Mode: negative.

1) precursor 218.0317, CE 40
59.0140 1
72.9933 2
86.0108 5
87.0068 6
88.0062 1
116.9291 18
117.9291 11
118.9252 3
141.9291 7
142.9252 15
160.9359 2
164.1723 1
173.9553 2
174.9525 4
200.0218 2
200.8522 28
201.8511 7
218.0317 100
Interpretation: Reads as inorganic or metal-containing ion. RT 659 s.

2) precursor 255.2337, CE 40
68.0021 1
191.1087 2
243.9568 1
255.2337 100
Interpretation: Tentative composition C16H31O2-. RT 646 s.

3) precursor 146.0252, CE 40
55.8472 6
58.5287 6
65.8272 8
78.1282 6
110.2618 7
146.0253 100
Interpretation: Tentative composition C8H4NO2-. This scan alone may not settle the call. RT 649 s.

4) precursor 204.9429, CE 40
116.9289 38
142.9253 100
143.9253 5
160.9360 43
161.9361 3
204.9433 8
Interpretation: Reads as inorganic or metal-containing ion. RT 650 s.

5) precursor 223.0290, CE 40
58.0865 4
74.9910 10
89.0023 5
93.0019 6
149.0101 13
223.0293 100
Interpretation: Tentative composition C7H11O6S-. This scan alone may not settle the call. RT 651 s.
Fragment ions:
74.9910 C2H3OS- loss of C5H8O5
93.0019 C2H5O2S- loss of C5H6O4
149.0101 C4H5O6- loss of C3H6S
223.0293 C7H11O6S- (precursor)

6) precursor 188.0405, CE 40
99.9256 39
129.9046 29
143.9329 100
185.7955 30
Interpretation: Reads as inorganic or metal-containing ion. RT 639 s.

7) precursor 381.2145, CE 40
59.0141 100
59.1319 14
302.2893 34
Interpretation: Tentative composition C17H33O9-. This scan alone may not settle the call. RT 662 s.
Fragment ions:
59.0141 C2H3O2-

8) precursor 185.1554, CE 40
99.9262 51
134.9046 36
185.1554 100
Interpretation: Tentative composition C11H21O2-. This scan alone may not settle the call. The spectrum may be mixed. RT 654 s.

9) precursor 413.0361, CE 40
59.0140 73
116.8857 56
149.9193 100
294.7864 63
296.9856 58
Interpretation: Reads as inorganic or metal-containing ion. RT 648 s.

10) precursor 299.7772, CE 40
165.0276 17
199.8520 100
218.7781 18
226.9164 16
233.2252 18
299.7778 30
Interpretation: Reads as inorganic or metal-containing ion. RT 648 s.

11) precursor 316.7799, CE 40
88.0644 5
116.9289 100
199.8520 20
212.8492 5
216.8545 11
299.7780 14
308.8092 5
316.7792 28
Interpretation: Reads as inorganic or metal-containing ion. RT 654 s.

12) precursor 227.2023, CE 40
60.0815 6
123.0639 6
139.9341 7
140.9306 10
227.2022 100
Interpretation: Ion formula C14H27O2-; adduct and structure open. RT 659 s.

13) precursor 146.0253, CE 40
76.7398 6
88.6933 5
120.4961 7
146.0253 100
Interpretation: Tentative composition C8H4NO2-. This scan alone may not settle the call. RT 659 s.

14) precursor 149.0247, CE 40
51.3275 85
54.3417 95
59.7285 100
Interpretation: Tentative composition C8H5O3-. This scan alone may not settle the call. Much of the strong signal is not assigned to this ion. RT 658 s.

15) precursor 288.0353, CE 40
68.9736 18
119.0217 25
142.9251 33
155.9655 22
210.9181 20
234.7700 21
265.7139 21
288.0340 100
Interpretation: Reads as inorganic or metal-containing ion. RT 657 s.

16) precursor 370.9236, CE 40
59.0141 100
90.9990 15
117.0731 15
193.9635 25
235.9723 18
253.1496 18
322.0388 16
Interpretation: Reads as inorganic or metal-containing ion. This scan alone may not settle the call. RT 653 s.

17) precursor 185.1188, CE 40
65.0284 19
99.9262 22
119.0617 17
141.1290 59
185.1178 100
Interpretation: C10H17O3-; most likely C10H18O3 as [M-H]-. No structure assigned. RT 649 s.
Candidates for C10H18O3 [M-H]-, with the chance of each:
3-oxodecanoic acid, CCCCCCCC(=O)CC(=O)O, p=0.33
10-oxocapric acid, O=CCCCCCCCCC(=O)O, p=0.06
none of these, p=0.61
Fragment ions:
141.1290 C9H17O- loss of CO2
185.1178 C10H17O3- (precursor)

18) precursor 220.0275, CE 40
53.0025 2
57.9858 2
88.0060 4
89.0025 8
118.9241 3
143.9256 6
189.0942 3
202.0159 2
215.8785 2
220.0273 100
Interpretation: Reads as inorganic or metal-containing ion. This scan alone may not settle the call. RT 648 s.

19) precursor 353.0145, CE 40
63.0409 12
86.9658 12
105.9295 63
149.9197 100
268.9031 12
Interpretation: Reads as inorganic or metal-containing ion. RT 647 s.

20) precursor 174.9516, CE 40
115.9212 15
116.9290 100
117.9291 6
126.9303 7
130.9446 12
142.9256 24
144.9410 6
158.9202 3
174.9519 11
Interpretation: Reads as inorganic or metal-containing ion. RT 658 s.

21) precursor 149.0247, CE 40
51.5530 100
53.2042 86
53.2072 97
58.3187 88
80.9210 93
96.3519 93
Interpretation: Ion formula C8H5O3-; adduct and structure open. This scan alone may not settle the call. Much of the strong signal is not assigned to this ion. RT 643 s.

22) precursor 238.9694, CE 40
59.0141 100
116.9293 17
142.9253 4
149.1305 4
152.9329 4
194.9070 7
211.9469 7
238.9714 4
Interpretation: Formula candidates: C6H7O6S2- (57% of fragment height). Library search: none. RT 642 s.

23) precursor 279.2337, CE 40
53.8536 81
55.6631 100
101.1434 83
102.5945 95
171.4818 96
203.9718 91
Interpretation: Ion formula C18H31O2-; adduct and structure open. This scan alone may not settle the call. Much of the strong signal is not assigned to this ion. RT 651 s.

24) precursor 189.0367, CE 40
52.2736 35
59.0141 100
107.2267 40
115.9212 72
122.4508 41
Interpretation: Reads as inorganic or metal-containing ion. This scan alone may not settle the call. RT 662 s.

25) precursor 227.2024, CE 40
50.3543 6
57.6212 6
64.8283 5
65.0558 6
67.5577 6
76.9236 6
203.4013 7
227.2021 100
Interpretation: Tentative composition C14H27O2-. This scan alone may not settle the call. RT 648 s.

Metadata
Organism or sample type: Mus musculus
Mass spectrometer: Thermo Q Exactive HF hybrid Orbitrap
Study design: Metabolomics of the anterior cingulate cortex of two autism mouse models (Shank3b knockout and FMR1 knockout) compared with their wild-type controls. The design has four mice per genotype plus pooled QC runs.
Preparation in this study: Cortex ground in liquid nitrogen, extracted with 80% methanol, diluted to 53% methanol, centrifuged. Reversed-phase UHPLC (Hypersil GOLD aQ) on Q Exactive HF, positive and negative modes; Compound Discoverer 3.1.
Sample: material: anterior cingulate cortex; genotype: Shank3b knockout; treatment: KO; chromatography: Reversed phase; Thermo Hypersil GOLD aQ (100 x 2.1mm,1.9um)
Dataset: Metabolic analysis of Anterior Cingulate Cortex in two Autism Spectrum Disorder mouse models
